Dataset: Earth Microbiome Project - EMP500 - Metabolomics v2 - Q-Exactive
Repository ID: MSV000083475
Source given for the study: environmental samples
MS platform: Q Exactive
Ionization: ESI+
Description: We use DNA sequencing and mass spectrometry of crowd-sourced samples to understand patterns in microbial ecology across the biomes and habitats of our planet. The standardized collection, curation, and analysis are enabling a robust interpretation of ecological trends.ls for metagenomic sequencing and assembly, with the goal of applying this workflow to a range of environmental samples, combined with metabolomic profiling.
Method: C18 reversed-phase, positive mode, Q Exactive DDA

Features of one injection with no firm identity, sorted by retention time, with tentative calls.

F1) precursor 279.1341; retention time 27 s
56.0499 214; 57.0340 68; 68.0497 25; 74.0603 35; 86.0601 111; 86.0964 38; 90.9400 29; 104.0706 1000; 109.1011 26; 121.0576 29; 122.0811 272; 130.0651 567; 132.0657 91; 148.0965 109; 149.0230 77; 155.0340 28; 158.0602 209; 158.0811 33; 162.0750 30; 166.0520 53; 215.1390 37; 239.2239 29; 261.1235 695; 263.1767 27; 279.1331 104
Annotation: [M+H]+ of C14H18N2O4; a weak lead is tyrosyl-proline, NC(Cc1ccc(O)cc1)C(=O)N1CCCC1C(=O)O or something close to it. Likely class: Carboxylic acids and derivatives. A better scan would help confirm this. Estimated probability 0.59.
Ranked candidates for C14H18N2O4 [M+H]+: tyrosyl-proline, NC(Cc1ccc(O)cc1)C(=O)N1CCCC1C(=O)O, p=59%; other, p=41%
Peaks: 279.1331: precursor; 261.1235: C14H17N2O3+ (loss of H2O); 158.0602: C10H8NO+ (loss of C4H11NO3); 149.0230: C8H5O3+ (loss of C6H14N2O); 148.0965: C6H14NO3+ (loss of C8H5NO); 132.0657: C5H10NO3+ (loss of C9H9NO); 130.0651: C9H8N+ (loss of C5H11NO4); 122.0811: C4H12NO3+ (loss of C10H7NO); 104.0706: C4H10NO2+ (loss of C10H9NO2); 86.0601: C4H8NO+ (loss of C10H11NO3); 57.0340: C3H5O+; 56.0499: C3H6N+

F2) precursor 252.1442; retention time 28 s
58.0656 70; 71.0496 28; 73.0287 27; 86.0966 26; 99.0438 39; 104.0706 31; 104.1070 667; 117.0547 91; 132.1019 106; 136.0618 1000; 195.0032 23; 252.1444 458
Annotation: Tentative composition C10H22NO6+. A better scan would help confirm this.

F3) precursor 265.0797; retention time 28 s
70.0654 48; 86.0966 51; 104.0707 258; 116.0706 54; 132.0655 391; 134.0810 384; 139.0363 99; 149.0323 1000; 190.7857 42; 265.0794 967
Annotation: [M+Na]+ of C10H14N2O5; a weak lead is Thymidine, Cc1cn(C2CC(O)C(CO)O2)c(=O)[nH]c1=O or something close to it. Estimated probability 0.67.
Ranked candidates for C10H14N2O5 [M+Na]+: Thymidine, Cc1cn(C2CC(O)C(CO)O2)c(=O)[nH]c1=O, p=46%; Cc1cn(C2OCC(O)C2CO)c(=O)nc1O, p=10%; other, p=44%
Peaks: 265.0794: precursor; 149.0323: C5H6N2NaO2+ (loss of C5H8O3); 139.0363: C5H8NaO3+ (loss of C5H6N2O2); 134.0810: C5H12NO3+ (loss of C5H2NNaO2); 132.0655: C5H10NO3+ (loss of C5H4NNaO2); 116.0706: C5H10NO2+ (loss of C5H4NNaO3); 104.0707: C4H10NO2+ (loss of C6H4NNaO3); 86.0966: C5H12N+ (loss of C5H2NNaO5); 70.0654: C4H8N+ (loss of C6H6NNaO5)

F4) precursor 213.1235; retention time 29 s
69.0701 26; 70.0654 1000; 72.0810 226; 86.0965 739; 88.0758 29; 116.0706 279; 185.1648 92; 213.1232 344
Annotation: C10H17N2O3+; most likely C10H16N2O3 as [M+H]+. No structure assigned. Likely class: Carboxylic acids and derivatives. Estimated probability 0.76.
Ranked candidates for C10H16N2O3 [M+H]+: Pro-Pro, O=C(O)C1CCCN1C(=O)C1CCCN1, p=38%; other, p=62%
Peaks: 213.1232: precursor; 116.0706: C5H10NO2+ (loss of C5H7NO); 86.0965: C5H12N+ (loss of C5H5NO3); 72.0810: C4H10N+ (loss of C6H7NO3); 70.0654: C4H8N+ (loss of C6H9NO3)

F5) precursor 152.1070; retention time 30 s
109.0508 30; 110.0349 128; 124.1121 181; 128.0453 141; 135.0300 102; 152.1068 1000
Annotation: Tentative composition C9H14NO+. A better scan would help confirm this.

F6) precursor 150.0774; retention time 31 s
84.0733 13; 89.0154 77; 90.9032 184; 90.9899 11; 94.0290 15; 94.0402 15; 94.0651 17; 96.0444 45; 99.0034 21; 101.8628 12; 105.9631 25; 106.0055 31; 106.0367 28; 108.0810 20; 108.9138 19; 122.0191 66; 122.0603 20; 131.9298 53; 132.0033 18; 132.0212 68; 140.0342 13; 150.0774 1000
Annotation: The ion is C6H8N5+. A better scan would help confirm this.

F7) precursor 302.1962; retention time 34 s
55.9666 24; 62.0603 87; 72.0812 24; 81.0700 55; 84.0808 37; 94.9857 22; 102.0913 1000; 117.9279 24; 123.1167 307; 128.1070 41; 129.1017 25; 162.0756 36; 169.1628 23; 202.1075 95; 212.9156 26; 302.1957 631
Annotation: Tentatively CC1(C)CC(OC(=O)CCC(=O)O)CC(C)(C)N1CCO (C15H27NO5, [M+H]+). Estimated probability 0.63.
Ranked candidates for C15H27NO5 [M+H]+: CC1(C)CC(OC(=O)CCC(=O)O)CC(C)(C)N1CCO, p=63%; CC1(C)CC(O)CC(C)(C)N1CCOC(=O)CCC(=O)O, p=5%; CCON1C(C)(C)CC(OC(=O)CCC(=O)O)CC1(C)C, p=4%; CC(O)N1C(C)(C)CC(OC(=O)CCC(=O)O)CC1(C)C, p=3%; other, p=25%
Peaks: 302.1957: precursor; 202.1075: C9H16NO4+ (loss of C6H12O); 128.1070: C7H14NO+ (loss of C8H14O4); 102.0913: C5H12NO+; 81.0700: C6H9+; 62.0603: C2H8NO+

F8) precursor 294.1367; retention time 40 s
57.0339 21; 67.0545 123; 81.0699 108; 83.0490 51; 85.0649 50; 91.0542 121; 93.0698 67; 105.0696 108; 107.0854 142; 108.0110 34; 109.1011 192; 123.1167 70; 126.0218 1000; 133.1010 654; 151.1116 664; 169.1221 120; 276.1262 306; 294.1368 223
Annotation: A weak lead: FA 10:1;O amide of taurine, C12H23NO5S, [M+H]+. Estimated probability 0.54.
Peaks: 294.1368: precursor; 276.1262: C12H22NO4S+ (loss of H2O); 169.1221: C10H17O2+ (loss of C2H7NO3S); 151.1116: C10H15O+ (loss of C2H9NO4S); 126.0218: C2H8NO3S+ (loss of C10H16O2); 109.1011: C8H13+ (loss of C4H11NO5S); 107.0854: C8H11+ (loss of C4H13NO5S); 105.0696: C8H9+ (loss of C4H15NO5S); 93.0698: C7H9+; 91.0542: C7H7+; 85.0649: C5H9O+; 83.0490: C5H7O+; 81.0699: C6H9+; 67.0545: C5H7+

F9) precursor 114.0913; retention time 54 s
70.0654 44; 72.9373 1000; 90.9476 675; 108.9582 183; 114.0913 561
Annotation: Tentative composition C6H12NO+. Some main peaks are unassigned, so the spectrum may be mixed.

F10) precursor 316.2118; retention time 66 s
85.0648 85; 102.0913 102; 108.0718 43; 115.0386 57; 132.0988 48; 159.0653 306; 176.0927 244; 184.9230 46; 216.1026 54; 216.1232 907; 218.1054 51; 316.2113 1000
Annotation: Tentatively COC(=O)CCC(=O)OCCN1C(C)(C)CC(O)CC1(C)C (C16H29NO5, [M+H]+). Estimated probability 0.64.
Ranked candidates for C16H29NO5 [M+H]+: COC(=O)CCC(=O)OCCN1C(C)(C)CC(O)CC1(C)C, p=64%; C=C(CC(=O)OC)OOCCN1C(C)(C)CC(O)CC1(C)C, p=6%; COC(=O)CCC(=O)OCCN1C(C)(C)CCC(O)C1(C)C, p=3%; other, p=27%
Peaks: 316.2113: precursor; 216.1232: C10H18NO4+ (loss of C6H12O); 159.0653: C7H11O4+ (loss of C9H19NO); 115.0386: C5H7O3+; 102.0913: C5H12NO+; 85.0648: C5H9O+

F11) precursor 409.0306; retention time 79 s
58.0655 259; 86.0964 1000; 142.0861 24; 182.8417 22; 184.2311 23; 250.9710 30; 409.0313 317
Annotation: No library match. Candidate ion formulas, none certain: C11H15N4O9P2+ 0.65; C20H13N2O4S2+ 0.13; C18H19BrClN2O2+ 0.11. If right, neutral C11H14N4O9P2, [M+H]+. Assuming C11H15N4O9P2+: fragments: 86.0964 C5H12N+, 58.0655 C3H8N+.

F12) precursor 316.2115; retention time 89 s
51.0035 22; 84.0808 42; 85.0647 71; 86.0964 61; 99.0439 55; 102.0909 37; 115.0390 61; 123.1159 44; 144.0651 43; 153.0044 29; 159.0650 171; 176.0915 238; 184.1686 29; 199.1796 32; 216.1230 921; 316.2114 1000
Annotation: Tentatively COC(=O)CCC(=O)OCCN1C(C)(C)CC(O)CC1(C)C (C16H29NO5, [M+H]+). Estimated probability 0.65.
Ranked candidates for C16H29NO5 [M+H]+: COC(=O)CCC(=O)OCCN1C(C)(C)CC(O)CC1(C)C, p=65%; C=C(CC(=O)OC)OOCCN1C(C)(C)CC(O)CC1(C)C, p=6%; COC(=O)CCC(=O)OCCN1C(C)(C)CCC(O)C1(C)C, p=3%; other, p=26%
Peaks: 316.2114: precursor; 216.1230: C10H18NO4+ (loss of C6H12O); 176.0915: C7H14NO4+ (loss of C9H16O); 159.0650: C7H11O4+ (loss of C9H19NO); 144.0651: C6H10NO3+ (loss of C10H20O2); 115.0390: C5H7O3+; 102.0909: C5H12NO+; 99.0439: C5H7O2+; 86.0964: C5H12N+; 85.0647: C5H9O+; 84.0808: C5H10N+

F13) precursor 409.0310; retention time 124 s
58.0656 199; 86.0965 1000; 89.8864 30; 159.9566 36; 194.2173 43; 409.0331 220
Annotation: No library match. Candidate ion formulas, none certain: C18H19BrClN2O2+ 0.17; C20H13N2O4S2+ 0.10; C13H15Cl2N4O7+ 0.09. Fragments with one fitting formula: 86.0965 C5H12N+. Commonly read as 86.0965 (leucine or isoleucine immonium), though other structures fit.

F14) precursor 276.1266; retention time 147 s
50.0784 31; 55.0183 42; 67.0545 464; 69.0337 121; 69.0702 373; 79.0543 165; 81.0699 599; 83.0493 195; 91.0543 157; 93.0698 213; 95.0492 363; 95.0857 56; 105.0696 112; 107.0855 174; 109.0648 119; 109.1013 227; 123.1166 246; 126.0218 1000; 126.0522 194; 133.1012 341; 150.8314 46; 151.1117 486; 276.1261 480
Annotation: A weak lead: FA 10:2 amide of taurine, C12H21NO4S, [M+H]+. Estimated probability 0.57.
Peaks: 276.1261: precursor; 151.1117: C10H15O+ (loss of C2H7NO3S); 126.0218: C2H8NO3S+ (loss of C10H14O); 109.1013: C8H13+ (loss of C4H9NO4S); 109.0648: C7H9O+ (loss of C5H13NO3S); 107.0855: C8H11+ (loss of C4H11NO4S); 105.0696: C8H9+ (loss of C4H13NO4S); 95.0857: C7H11+ (loss of C5H11NO4S); 95.0492: C6H7O+ (loss of C6H15NO3S); 93.0698: C7H9+ (loss of C5H13NO4S); 91.0543: C7H7+ (loss of C5H15NO4S); 83.0493: C5H7O+ (loss of C7H15NO3S); 81.0699: C6H9+ (loss of C6H13NO4S); 79.0543: C6H7+ (loss of C6H15NO4S); 69.0702: C5H9+; 69.0337: C4H5O+; 67.0545: C5H7+; 55.0183: C3H3O+

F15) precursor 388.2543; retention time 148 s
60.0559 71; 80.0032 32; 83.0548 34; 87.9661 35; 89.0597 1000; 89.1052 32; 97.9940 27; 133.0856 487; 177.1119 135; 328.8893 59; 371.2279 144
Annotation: Likely Octaethylene glycol, OCCOCCOCCOCCOCCOCCOCCOCCO (C16H34O9, [M+NH4]+). Likely class: Organooxygen compounds. Estimated probability 0.88.
Ranked candidates for C16H34O9 [M+NH4]+: Octaethylene glycol, OCCOCCOCCOCCOCCOCCOCCOCCO, p=88%; other, p=12%
Peaks: 371.2279: C16H35O9+ (loss of NH3); 177.1119: C8H17O4+ (piece *CCOCCOCCOCCO); 89.0597: C4H9O2+ (piece *CCOCCO)

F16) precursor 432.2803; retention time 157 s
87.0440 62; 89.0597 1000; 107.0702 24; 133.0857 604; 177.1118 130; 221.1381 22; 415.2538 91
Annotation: Likely Nonaethylene glycol, OCCOCCOCCOCCOCCOCCOCCOCCOCCO (C18H38O10, [M+NH4]+). Likely class: Organooxygen compounds. Estimated probability 0.88.
Ranked candidates for C18H38O10 [M+NH4]+: Nonaethylene glycol, OCCOCCOCCOCCOCCOCCOCCOCCOCCO, p=88%; other, p=12%
Peaks: 415.2538: C18H39O10+ (loss of NH3); 177.1118: C8H17O4+ (piece *CCOCCOCCOCCO); 89.0597: C4H9O2+ (piece *CCOCCO); 87.0440: C4H7O2+

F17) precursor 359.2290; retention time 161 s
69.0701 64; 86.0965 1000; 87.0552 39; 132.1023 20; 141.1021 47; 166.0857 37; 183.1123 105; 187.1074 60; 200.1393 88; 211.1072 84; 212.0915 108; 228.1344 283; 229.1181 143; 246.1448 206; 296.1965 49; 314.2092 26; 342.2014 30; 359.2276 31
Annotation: [M+H]+ of C16H30N4O5; a weak lead is Leu-Asn-Ile, CCC(C)C(NC(=O)C(CC(N)=O)NC(=O)C(N)CC(C)C)C(=O)O or something close to it. Estimated probability 0.52.
Ranked candidates for C16H30N4O5 [M+H]+: Leu-Asn-Ile, CCC(C)C(NC(=O)C(CC(N)=O)NC(=O)C(N)CC(C)C)C(=O)O, p=17%; Ile-Asn-Ile, CCC(C)C(N)C(=O)NC(CC(N)=O)C(=O)NC(C(=O)O)C(C)CC, p=12%; Ile-Asn-Leu, CCC(C)C(N)C(=O)NC(CC(N)=O)C(=O)NC(CC(C)C)C(=O)O, p=7%; Leu-Asn-Leu, CC(C)CC(N)C(=O)NC(CC(N)=O)C(=O)NC(CC(C)C)C(=O)O, p=6%; other, p=58%
Peaks: 359.2276: precursor; 296.1965: C15H26N3O3+ (loss of CH5NO2); 246.1448: C10H20N3O4+ (loss of C6H11NO); 229.1181: C10H17N2O4+ (loss of C6H14N2O); 228.1344: C10H18N3O3+ (loss of C6H13NO2); 212.0915: C10H14NO4+ (loss of C6H17N3O); 211.1072: C10H15N2O3+ (loss of C6H16N2O2); 200.1393: C9H18N3O2+ (loss of C7H13NO3); 187.1074: C8H15N2O3+ (loss of C8H16N2O2); 183.1123: C9H15N2O2+ (loss of C7H16N2O3); 141.1021: C7H13N2O+; 86.0965: C5H12N+; 69.0701: C5H9+

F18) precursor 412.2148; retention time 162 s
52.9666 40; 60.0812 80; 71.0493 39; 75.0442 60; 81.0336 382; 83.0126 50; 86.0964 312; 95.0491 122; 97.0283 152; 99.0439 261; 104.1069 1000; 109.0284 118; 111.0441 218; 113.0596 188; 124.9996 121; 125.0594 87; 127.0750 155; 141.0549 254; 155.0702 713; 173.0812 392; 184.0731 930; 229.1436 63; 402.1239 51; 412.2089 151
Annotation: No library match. Candidate ion formulas, none certain: C21H34NO5S+ 0.84. If right, neutral C21H33NO5S, [M+H]+. Assuming C21H34NO5S+: peaks explained: 229.1436 C12H21O4+, 173.0812 C8H13O4+, 155.0702 C8H11O3+, 141.0549 C7H9O3+, 127.0750 C7H11O2+, 125.0594 C7H9O2+, 113.0596 C6H9O2+, 111.0441 C6H7O2+, 109.0284 C6H5O2+, 104.1069 C5H14NO+, 99.0439 C5H7O2+, 97.0283 C5H5O2+, 95.0491 C6H7O+, 86.0964 C5H12N+, 83.0126 C4H3O2+, 81.0336 C5H5O+, 75.0442 C3H7O2+, 60.0812 C3H10N+.

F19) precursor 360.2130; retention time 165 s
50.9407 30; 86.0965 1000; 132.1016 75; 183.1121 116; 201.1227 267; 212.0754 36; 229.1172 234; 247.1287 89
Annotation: [M+H]+ of C16H29N3O6; a weak lead is Leu-Asp-Ile, CCC(C)C(NC(=O)C(CC(=O)O)NC(=O)C(N)CC(C)C)C(=O)O or something close to it. Estimated probability 0.51.
Ranked candidates for C16H29N3O6 [M+H]+: Ile-Asp-Ile, CCC(C)C(N)C(=O)NC(CC(=O)O)C(=O)NC(C(=O)O)C(C)CC, p=13%; Leu-Asp-Ile, CCC(C)C(NC(=O)C(CC(=O)O)NC(=O)C(N)CC(C)C)C(=O)O, p=8%; Ile-Asp-Leu, CCC(C)C(N)C(=O)NC(CC(=O)O)C(=O)NC(CC(C)C)C(=O)O, p=6%; Leu-Asp-Leu, CC(C)CC(N)C(=O)NC(CC(=O)O)C(=O)NC(CC(C)C)C(=O)O, p=6%; other, p=67%
Peaks: 247.1287: C10H19N2O5+ (loss of C6H11NO); 229.1172: C10H17N2O4+ (loss of C6H13NO2); 201.1227: C9H17N2O3+ (loss of C7H13NO3); 183.1121: C9H15N2O2+ (loss of C7H15NO4); 132.1016: C6H14NO2+; 86.0965: C5H12N+
